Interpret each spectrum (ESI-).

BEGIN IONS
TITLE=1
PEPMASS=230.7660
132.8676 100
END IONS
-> Likely inorganic or metal-containing ion. Retention time: 233 s. Energy setting: 77.

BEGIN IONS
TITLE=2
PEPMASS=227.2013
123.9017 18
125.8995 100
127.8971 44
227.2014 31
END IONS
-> Composition C14H27O2-; not identified further. Much of the strong signal is not assigned to this ion. Retention time: 234 s. Energy setting: 77.

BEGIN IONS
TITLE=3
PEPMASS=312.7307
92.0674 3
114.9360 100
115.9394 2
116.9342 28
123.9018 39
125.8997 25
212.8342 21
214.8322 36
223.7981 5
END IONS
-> Likely inorganic or metal-containing ion. Retention time: 234 s. Energy setting: 77.

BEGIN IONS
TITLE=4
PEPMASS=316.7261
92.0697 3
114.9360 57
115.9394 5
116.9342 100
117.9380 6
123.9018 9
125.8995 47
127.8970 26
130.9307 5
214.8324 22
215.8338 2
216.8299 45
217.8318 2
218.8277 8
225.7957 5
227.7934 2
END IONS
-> Likely inorganic or metal-containing ion. Retention time: 234 s. Energy setting: 77.

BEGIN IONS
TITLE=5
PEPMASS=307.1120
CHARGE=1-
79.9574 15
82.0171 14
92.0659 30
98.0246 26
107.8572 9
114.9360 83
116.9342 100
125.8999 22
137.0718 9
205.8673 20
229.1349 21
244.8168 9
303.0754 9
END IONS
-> Ion formula probably C15H19N2O3S-. The call may need more than this one scan. Much of the strong signal is not assigned to this ion. Retention time: 234 s. Energy setting: 77.

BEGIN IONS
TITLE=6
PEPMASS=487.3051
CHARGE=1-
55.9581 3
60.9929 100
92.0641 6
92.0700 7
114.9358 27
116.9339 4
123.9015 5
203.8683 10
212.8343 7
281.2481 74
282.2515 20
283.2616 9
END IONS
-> Ranked ion formulas (unconfirmed): C24H44ClN4O4-, score 0.08. Retention time: 235 s. Energy setting: 77.

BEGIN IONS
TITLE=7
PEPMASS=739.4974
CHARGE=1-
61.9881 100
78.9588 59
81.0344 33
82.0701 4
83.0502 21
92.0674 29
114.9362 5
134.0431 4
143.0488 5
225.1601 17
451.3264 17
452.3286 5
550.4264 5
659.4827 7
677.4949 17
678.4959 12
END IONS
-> No confident match or formula. Retention time: 236 s. Energy setting: 77.

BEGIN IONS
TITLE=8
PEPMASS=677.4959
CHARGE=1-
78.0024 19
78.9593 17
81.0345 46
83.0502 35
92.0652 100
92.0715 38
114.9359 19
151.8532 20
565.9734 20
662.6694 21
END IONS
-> Not annotated. Retention time: 236 s. Energy setting: 77.

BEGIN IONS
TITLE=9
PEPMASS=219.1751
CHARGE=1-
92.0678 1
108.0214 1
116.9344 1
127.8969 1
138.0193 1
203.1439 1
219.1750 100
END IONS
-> Likely formula C15H24O ([M-H]-, ion C15H23O-). Retention time: 238 s. Energy setting: 77.

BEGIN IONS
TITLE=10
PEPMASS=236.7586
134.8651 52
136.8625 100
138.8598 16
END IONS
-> Likely inorganic or metal-containing ion. Retention time: 238 s. Energy setting: 77.

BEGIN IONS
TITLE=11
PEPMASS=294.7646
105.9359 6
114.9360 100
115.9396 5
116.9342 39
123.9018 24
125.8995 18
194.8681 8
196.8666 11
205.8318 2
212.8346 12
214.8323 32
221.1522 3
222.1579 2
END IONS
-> Likely inorganic or metal-containing ion. Retention time: 238 s. Energy setting: 77.

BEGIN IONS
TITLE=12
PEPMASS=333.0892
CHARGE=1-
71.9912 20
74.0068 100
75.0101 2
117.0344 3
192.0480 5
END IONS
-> Ranked ion formulas (unconfirmed): C17H18FN2S2-, score 0.14. Retention time: 238 s. Energy setting: 77.

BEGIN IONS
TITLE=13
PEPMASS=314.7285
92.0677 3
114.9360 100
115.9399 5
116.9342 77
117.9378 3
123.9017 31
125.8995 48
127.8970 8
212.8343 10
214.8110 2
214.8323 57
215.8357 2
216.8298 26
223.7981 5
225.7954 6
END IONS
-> Likely inorganic or metal-containing ion. Retention time: 238 s. Energy setting: 77.

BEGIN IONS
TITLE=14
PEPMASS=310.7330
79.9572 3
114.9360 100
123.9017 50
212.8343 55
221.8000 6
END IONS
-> Likely inorganic or metal-containing ion. Retention time: 238 s. Energy setting: 77.

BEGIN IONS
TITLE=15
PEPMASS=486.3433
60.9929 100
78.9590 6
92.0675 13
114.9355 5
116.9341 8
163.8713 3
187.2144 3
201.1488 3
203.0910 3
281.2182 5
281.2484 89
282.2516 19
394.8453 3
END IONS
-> Ranked ion formulas (unconfirmed): C26H48NO7-, score 0.84. If C26H48NO7-: fragments: 281.2484 C18H33O2-, 60.9929 CHO3-. Retention time: 239 s. Energy setting: 77.

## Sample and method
MS platform: Thermo Q Exactive Orbitrap
Sample metadata: method: MS/MS negative mode; run type: pooled QC; material: Cultured cells; chromatography: HILIC; SeQuant ZIC-pHILIC (150 x 4.2 mm, 5 um)
Study: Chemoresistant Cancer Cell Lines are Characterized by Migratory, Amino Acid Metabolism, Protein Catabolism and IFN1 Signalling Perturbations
